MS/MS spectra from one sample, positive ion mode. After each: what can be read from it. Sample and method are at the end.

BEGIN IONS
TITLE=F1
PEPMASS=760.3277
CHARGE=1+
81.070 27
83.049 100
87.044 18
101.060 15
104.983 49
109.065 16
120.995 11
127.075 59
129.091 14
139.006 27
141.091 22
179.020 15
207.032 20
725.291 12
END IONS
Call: By mass alone: 141.091 C8H13O2+, 129.091 C7H13O2+, 127.075 C7H11O2+, 109.065 C7H9O+, 101.060 C5H9O2+, 87.044 C4H7O2+, 83.049 C5H7O+, 81.070 C6H9+. No confident formula. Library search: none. Retention time: 6.3 min.

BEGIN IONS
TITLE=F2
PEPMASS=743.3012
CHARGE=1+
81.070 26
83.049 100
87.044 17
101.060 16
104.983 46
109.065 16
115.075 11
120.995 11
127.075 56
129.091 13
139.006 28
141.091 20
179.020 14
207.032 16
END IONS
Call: By mass alone: 141.091 C8H13O2+, 129.091 C7H13O2+, 127.075 C7H11O2+, 115.075 C6H11O2+, 109.065 C7H9O+, 101.060 C5H9O2+, 87.044 C4H7O2+, 83.049 C5H7O+, 81.070 C6H9+. No confident formula. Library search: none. Retention time: 6.3 min.

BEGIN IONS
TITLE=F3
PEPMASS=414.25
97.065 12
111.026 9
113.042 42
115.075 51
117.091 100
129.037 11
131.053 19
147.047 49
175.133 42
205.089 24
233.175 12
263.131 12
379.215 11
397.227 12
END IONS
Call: By mass alone: 117.091 C6H13O2+, 115.075 C6H11O2+, 97.065 C6H9O+. No confident formula. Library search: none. Retention time: 6.3 min.

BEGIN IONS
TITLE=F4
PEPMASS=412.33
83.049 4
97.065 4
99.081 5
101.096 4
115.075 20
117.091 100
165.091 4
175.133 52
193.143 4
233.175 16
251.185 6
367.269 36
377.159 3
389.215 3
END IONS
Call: By mass alone: 117.091 C6H13O2+, 115.075 C6H11O2+. No confident formula. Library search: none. Retention time: 6.3 min.

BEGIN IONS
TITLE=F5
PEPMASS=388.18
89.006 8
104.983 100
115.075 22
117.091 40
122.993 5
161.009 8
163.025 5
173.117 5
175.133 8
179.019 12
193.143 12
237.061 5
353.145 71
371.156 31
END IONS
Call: By mass alone: 117.091 C6H13O2+, 115.075 C6H11O2+. No confident formula. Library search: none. Retention time: 6.3 min.

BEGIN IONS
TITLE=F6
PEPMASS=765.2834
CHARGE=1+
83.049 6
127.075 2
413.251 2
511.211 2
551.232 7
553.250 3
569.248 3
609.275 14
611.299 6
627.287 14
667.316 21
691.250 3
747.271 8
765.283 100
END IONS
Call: By mass alone: 127.075 C7H11O2+, 83.049 C5H7O+. No confident formula. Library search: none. Retention time: 6.3 min.

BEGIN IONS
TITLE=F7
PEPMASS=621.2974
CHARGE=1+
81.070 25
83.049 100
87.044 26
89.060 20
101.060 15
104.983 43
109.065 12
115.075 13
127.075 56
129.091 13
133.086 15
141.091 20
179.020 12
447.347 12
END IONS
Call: By mass alone: 141.091 C8H13O2+, 133.086 C6H13O3+, 129.091 C7H13O2+, 127.075 C7H11O2+, 115.075 C6H11O2+, 109.065 C7H9O+, 101.060 C5H9O2+, 89.060 C4H9O2+, 87.044 C4H7O2+, 83.049 C5H7O+, 81.070 C6H9+. Possible markers: 133.086 (polyethylene glycol unit), 89.060 (polyethylene glycol unit). No confident formula. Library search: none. Retention time: 6.3 min.

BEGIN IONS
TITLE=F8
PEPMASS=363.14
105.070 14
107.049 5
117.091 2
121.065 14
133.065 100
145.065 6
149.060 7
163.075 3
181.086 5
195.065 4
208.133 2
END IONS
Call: By mass alone: 121.065 C8H9O+, 105.070 C8H9+. No confident formula. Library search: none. Retention time: 6.3 min.

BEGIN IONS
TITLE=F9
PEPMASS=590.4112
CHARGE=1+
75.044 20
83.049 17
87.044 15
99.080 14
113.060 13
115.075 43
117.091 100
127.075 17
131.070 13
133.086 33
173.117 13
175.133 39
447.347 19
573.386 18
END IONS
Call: By mass alone: 173.117 C9H17O3+, 133.086 C6H13O3+, 131.070 C6H11O3+, 127.075 C7H11O2+, 117.091 C6H13O2+, 115.075 C6H11O2+, 113.060 C6H9O2+, 99.080 C6H11O+, 87.044 C4H7O2+, 83.049 C5H7O+, 75.044 C3H7O2+. Possible markers: 133.086 (polyethylene glycol unit). No confident formula. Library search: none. Retention time: 6.3 min.

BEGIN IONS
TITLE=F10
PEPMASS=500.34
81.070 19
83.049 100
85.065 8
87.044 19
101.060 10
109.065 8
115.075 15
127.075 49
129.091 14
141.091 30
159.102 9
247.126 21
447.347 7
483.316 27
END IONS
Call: By mass alone: 159.102 C8H15O3+, 141.091 C8H13O2+, 129.091 C7H13O2+, 127.075 C7H11O2+, 115.075 C6H11O2+, 109.065 C7H9O+, 101.060 C5H9O2+, 87.044 C4H7O2+, 85.065 C5H9O+, 83.049 C5H7O+, 81.070 C6H9+. No confident formula. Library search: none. Retention time: 6.4 min.

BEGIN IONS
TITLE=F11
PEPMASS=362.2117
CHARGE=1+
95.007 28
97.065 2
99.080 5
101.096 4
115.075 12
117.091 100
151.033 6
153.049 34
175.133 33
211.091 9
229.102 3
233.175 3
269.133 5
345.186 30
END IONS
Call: By mass alone: 117.091 C6H13O2+, 115.075 C6H11O2+, 99.080 C6H11O+. No confident formula. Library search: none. Retention time: 6.4 min.

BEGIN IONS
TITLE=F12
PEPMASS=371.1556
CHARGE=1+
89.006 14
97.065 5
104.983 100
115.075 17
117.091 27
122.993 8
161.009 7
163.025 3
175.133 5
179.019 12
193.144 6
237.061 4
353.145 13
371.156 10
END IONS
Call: By mass alone: 117.091 C6H13O2+, 115.075 C6H11O2+, 97.065 C6H9O+. No confident formula. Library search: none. Retention time: 6.4 min.

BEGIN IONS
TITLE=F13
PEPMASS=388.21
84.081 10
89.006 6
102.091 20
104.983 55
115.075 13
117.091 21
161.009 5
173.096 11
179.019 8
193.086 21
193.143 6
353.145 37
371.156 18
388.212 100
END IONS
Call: By mass alone: 117.091 C6H13O2+, 115.075 C6H11O2+, 102.091 C5H12NO+, 84.081 C5H10N+. Possible markers: 84.081 (lysine or pipecolate immonium). No confident formula. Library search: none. Retention time: 6.4 min.

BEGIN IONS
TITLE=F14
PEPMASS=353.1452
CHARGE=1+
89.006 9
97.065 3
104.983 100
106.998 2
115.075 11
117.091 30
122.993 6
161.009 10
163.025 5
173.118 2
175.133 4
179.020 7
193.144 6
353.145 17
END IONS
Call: By mass alone: 117.091 C6H13O2+, 115.075 C6H11O2+. No confident formula. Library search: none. Retention time: 6.4 min.

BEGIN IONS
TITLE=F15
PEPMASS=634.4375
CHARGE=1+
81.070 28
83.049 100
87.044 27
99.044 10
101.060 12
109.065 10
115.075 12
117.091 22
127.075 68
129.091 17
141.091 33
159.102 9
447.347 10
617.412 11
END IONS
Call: By mass alone: 159.102 C8H15O3+, 141.091 C8H13O2+, 129.091 C7H13O2+, 127.075 C7H11O2+, 117.091 C6H13O2+, 115.075 C6H11O2+, 109.065 C7H9O+, 101.060 C5H9O2+, 99.044 C5H7O2+, 87.044 C4H7O2+, 83.049 C5H7O+, 81.070 C6H9+. No confident formula. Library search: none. Retention time: 6.4 min.

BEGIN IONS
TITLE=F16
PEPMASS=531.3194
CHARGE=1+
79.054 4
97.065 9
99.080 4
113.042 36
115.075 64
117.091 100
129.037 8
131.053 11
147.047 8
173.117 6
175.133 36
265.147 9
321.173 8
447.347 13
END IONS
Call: By mass alone: 173.117 C9H17O3+, 117.091 C6H13O2+, 115.075 C6H11O2+, 97.065 C6H9O+. No confident formula. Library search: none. Retention time: 6.4 min.

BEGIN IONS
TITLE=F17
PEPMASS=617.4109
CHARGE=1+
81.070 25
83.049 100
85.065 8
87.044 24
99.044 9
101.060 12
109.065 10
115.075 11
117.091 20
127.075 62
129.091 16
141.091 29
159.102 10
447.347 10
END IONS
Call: By mass alone: 159.102 C8H15O3+, 141.091 C8H13O2+, 129.091 C7H13O2+, 127.075 C7H11O2+, 117.091 C6H13O2+, 115.075 C6H11O2+, 109.065 C7H9O+, 101.060 C5H9O2+, 99.044 C5H7O2+, 87.044 C4H7O2+, 85.065 C5H9O+, 83.049 C5H7O+, 81.070 C6H9+. No confident formula. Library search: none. Retention time: 6.5 min.

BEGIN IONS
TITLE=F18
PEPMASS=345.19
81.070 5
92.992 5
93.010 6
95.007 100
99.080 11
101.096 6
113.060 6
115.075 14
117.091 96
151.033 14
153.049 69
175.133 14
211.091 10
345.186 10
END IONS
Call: By mass alone: 117.091 C6H13O2+, 115.075 C6H11O2+, 113.060 C6H9O2+, 101.096 C6H13O+, 99.080 C6H11O+. No confident formula. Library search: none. Retention time: 6.5 min.

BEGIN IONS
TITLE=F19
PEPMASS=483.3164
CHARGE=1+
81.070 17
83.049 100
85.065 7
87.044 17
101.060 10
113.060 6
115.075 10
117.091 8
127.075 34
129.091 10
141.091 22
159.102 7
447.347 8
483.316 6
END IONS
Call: By mass alone: 159.102 C8H15O3+, 141.091 C8H13O2+, 129.091 C7H13O2+, 127.075 C7H11O2+, 117.091 C6H13O2+, 115.075 C6H11O2+, 113.060 C6H9O2+, 101.060 C5H9O2+, 87.044 C4H7O2+, 85.065 C5H9O+, 83.049 C5H7O+, 81.070 C6H9+. No confident formula. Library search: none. Retention time: 6.5 min.

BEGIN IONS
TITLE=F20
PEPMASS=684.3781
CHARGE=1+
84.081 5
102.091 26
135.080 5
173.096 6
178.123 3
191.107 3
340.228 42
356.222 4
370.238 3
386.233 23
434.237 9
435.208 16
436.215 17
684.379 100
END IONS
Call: By mass alone: 135.080 C9H11O+, 102.091 C5H12NO+, 84.081 C5H10N+. No confident formula. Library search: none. Retention time: 6.5 min.

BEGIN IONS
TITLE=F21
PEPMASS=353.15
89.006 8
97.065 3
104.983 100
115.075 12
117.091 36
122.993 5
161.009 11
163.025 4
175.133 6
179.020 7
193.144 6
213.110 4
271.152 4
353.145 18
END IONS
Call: By mass alone: 117.091 C6H13O2+, 115.075 C6H11O2+. No confident formula. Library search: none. Retention time: 6.5 min.

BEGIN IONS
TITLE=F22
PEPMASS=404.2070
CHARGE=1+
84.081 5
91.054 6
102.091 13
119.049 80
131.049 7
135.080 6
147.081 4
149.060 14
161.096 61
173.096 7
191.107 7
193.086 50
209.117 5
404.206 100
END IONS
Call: By mass alone: 135.080 C9H11O+, 102.091 C5H12NO+, 91.054 C7H7+, 84.081 C5H10N+. No confident formula. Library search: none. Retention time: 6.5 min.

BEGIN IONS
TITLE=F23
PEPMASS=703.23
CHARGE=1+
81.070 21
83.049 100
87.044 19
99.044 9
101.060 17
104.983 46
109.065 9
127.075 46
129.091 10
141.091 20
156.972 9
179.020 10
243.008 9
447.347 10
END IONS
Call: By mass alone: 141.091 C8H13O2+, 129.091 C7H13O2+, 127.075 C7H11O2+, 109.065 C7H9O+, 101.060 C5H9O2+, 99.044 C5H7O2+, 87.044 C4H7O2+, 83.049 C5H7O+, 81.070 C6H9+. No confident formula. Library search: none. Retention time: 6.6 min.

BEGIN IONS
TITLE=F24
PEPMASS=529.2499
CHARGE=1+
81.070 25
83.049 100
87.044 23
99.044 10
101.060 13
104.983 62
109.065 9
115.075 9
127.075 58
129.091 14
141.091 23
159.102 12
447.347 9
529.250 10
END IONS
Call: By mass alone: 159.102 C8H15O3+, 141.091 C8H13O2+, 129.091 C7H13O2+, 127.075 C7H11O2+, 115.075 C6H11O2+, 109.065 C7H9O+, 101.060 C5H9O2+, 99.044 C5H7O2+, 87.044 C4H7O2+, 83.049 C5H7O+, 81.070 C6H9+. No confident formula. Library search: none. Retention time: 6.6 min.

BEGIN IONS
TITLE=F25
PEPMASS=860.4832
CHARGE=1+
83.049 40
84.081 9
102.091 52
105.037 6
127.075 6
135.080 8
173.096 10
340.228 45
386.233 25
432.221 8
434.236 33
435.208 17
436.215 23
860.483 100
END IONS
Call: By mass alone: 135.080 C9H11O+, 127.075 C7H11O2+, 102.091 C5H12NO+, 84.081 C5H10N+, 83.049 C5H7O+. Possible markers: 84.081 (lysine or pipecolate immonium). No confident formula. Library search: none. Retention time: 6.6 min.

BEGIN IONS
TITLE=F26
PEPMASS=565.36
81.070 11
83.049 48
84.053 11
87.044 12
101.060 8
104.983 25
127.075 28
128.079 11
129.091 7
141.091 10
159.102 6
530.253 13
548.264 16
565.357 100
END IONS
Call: By mass alone: 159.102 C8H15O3+, 141.091 C8H13O2+, 129.091 C7H13O2+, 127.075 C7H11O2+, 101.060 C5H9O2+, 87.044 C4H7O2+, 83.049 C5H7O+, 81.070 C6H9+. No confident formula. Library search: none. Retention time: 6.6 min.

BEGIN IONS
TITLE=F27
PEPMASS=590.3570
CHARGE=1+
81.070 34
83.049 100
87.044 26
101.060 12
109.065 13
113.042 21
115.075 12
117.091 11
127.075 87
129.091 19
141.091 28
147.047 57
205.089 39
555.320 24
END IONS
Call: By mass alone: 141.091 C8H13O2+, 129.091 C7H13O2+, 127.075 C7H11O2+, 117.091 C6H13O2+, 115.075 C6H11O2+, 109.065 C7H9O+, 101.060 C5H9O2+, 87.044 C4H7O2+, 83.049 C5H7O+, 81.070 C6H9+. No confident formula. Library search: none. Retention time: 6.6 min.

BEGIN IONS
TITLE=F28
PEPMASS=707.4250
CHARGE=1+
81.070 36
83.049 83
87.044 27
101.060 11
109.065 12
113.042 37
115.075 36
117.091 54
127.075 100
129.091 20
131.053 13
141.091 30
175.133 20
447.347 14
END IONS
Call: By mass alone: 141.091 C8H13O2+, 129.091 C7H13O2+, 127.075 C7H11O2+, 117.091 C6H13O2+, 115.075 C6H11O2+, 109.065 C7H9O+, 101.060 C5H9O2+, 87.044 C4H7O2+, 83.049 C5H7O+, 81.070 C6H9+. No confident formula. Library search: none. Retention time: 6.6 min.

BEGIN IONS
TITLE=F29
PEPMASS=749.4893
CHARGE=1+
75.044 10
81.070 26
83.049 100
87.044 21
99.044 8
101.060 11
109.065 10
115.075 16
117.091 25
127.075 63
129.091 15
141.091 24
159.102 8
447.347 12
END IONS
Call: By mass alone: 159.102 C8H15O3+, 141.091 C8H13O2+, 129.091 C7H13O2+, 127.075 C7H11O2+, 117.091 C6H13O2+, 115.075 C6H11O2+, 109.065 C7H9O+, 101.060 C5H9O2+, 99.044 C5H7O2+, 87.044 C4H7O2+, 83.049 C5H7O+, 81.070 C6H9+, 75.044 C3H7O2+. No confident formula. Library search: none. Retention time: 6.7 min.

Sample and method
Source given for the study: environmental samples
Mass spectrometer: Q Exactive
Preparation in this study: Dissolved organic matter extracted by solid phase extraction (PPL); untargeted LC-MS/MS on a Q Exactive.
Setting: coral reef incubation experiment
Material: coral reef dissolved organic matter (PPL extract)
Extract: solid phase extraction PPL
Data set: Coral reef DOM - REACTOME Hawaii 2017
Keywords: Coral, Incubation, Marine DOM
